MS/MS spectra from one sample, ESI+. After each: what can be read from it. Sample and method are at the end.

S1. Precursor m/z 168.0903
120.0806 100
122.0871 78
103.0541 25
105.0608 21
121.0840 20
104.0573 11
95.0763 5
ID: Small ions: 120.0806 C8H10N+, 103.0541 C8H7+. tR 1.4 min.

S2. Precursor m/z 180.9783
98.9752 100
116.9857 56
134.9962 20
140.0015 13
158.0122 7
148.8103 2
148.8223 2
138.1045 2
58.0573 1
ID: Reads as inorganic or metal-containing ion. Estimated probability 0.80. tR 1.4 min.

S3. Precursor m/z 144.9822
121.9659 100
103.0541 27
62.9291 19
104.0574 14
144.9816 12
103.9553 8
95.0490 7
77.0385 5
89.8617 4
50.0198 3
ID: Reads as inorganic or metal-containing ion. A better scan would help confirm this. Estimated probability 0.77. tR 1.4 min.

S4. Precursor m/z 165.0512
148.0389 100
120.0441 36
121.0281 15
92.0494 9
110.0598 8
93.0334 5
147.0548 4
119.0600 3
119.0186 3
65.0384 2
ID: Small ions: 92.0494 C6H6N+. tR 1.4 min.

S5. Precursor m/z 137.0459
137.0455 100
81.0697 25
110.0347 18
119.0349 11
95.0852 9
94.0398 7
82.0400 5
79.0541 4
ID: [M+H]+ of C5H4N4O; best candidate, uncertain: Hypoxanthine, Oc1ncnc2nc[nH]c12. Class: Imidazopyrimidines. Estimated probability 0.67. tR 1.5 min.
Structure candidates for C5H4N4O [M+H]+, most likely first: Hypoxanthine, Oc1ncnc2nc[nH]c12 (0.67); Allopurinol, Oc1ncnc2n[nH]cc12 (0.07); something else (0.26)
Peak assignments: 82.0400 C3H4N3+ (loss of C2HNO); 94.0398 C4H4N3+ (loss of HNCO); 110.0347 C4H4N3O+ (loss of HCN); 119.0349 C5H3N4+ (loss of H2O); 137.0455 precursor

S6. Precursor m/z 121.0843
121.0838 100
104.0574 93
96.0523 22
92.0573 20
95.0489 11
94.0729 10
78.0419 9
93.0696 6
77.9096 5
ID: Ion formula probably C8H10N+. The selected precursor is its M+1 isotope peak. tR 1.5 min.

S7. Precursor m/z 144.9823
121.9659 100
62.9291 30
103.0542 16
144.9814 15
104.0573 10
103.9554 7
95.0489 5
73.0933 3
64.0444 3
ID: Reads as inorganic or metal-containing ion. A better scan would help confirm this. Estimated probability 0.78. tR 1.5 min.

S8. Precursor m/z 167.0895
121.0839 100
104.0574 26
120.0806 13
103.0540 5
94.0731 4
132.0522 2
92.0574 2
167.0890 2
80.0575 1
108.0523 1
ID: The ion is C9H12NO2+. The selected precursor is its M+1 isotope peak. tR 1.6 min.

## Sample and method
MS platform: Thermo Fusion
Method: positive ion mode
Run type: standard
Material: metabolite standards
Dataset: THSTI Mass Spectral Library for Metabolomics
